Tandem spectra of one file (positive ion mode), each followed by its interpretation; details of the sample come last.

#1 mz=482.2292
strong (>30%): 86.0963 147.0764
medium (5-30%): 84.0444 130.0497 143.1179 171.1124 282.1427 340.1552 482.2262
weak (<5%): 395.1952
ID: Small ions: 171.1124 C8H15N2O2+, 147.0764 C5H11N2O3+, 143.1179 C7H15N2O+, 130.0497 C5H8NO3+, 86.0963 C5H12N+, 84.0444 C4H6NO+.

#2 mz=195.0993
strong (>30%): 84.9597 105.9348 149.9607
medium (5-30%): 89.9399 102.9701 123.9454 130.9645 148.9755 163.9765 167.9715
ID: Likely inorganic or metal-containing ion. Estimated probability 0.80.

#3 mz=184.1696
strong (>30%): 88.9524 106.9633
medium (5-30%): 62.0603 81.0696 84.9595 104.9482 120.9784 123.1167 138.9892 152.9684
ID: Tentative composition C11H22NO+. This spectrum alone may not be enough to confirm it. Some main peaks are unassigned, so the spectrum may be mixed.

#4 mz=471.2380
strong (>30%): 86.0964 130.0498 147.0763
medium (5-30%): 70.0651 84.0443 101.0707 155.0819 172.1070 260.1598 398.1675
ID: Small ions: 147.0763 C5H11N2O3+, 130.0498 C5H8NO3+, 101.0707 C4H9N2O+, 86.0964 C5H12N+, 84.0443 C4H6NO+, 70.0651 C4H8N+. Ranked ion formulas (unconfirmed): C20H35N6O5S+ (score 0.10, explains 81%).

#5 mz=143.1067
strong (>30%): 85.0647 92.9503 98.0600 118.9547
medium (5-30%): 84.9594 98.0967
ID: C8H15O2+; most likely C8H14O2 as [M+H]+. No structure assigned.

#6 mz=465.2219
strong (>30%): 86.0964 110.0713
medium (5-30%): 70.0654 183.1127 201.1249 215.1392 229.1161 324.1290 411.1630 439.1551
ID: Small ions: 110.0713 C5H8N3+, 86.0964 C5H12N+, 70.0654 C4H8N+.

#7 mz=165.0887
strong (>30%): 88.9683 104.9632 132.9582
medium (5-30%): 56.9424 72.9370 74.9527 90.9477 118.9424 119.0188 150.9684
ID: Composition C8H14NaO2+; not identified further. Another ion of the same compound would help confirm this. Some main peaks are unassigned, so the spectrum may be mixed.

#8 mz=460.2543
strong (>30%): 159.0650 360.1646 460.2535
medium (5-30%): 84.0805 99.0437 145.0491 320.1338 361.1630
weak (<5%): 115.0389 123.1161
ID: C22H38NO9+; most likely C22H37NO9 as [M+H]+. No structure assigned. Estimated probability 0.80.
Peak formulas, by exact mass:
- 460.2535 C22H38NO9+ precursor
- 360.1646 C16H26NO8+
- 320.1338 C13H22NO8+
- 159.0650 C7H11O4+
- 145.0491 C6H9O4+
- 123.1161 C9H15+
- 115.0389 C5H7O3+
- 99.0437 C5H7O2+
- 84.0805 C5H10N+
Ranked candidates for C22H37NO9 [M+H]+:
- 18% COC(=O)CCC(=O)OCCOC(=O)CCC(=O)OCCN1C(C)(C)CC(O)CC1(C)C (in silico)
- 82% not listed
